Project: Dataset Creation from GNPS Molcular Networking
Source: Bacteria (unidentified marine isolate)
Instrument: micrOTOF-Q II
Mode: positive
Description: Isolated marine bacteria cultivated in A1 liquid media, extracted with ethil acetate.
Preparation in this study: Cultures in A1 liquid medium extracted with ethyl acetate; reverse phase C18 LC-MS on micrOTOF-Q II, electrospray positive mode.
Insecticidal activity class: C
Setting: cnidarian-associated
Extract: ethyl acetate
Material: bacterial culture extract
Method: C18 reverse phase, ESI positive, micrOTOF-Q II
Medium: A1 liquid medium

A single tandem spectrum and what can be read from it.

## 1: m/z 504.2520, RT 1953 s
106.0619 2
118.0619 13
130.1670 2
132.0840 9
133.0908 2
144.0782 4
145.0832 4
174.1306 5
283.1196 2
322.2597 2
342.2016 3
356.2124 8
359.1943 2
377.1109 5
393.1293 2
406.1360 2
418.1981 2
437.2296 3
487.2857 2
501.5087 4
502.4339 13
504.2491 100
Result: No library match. No formula scored well.
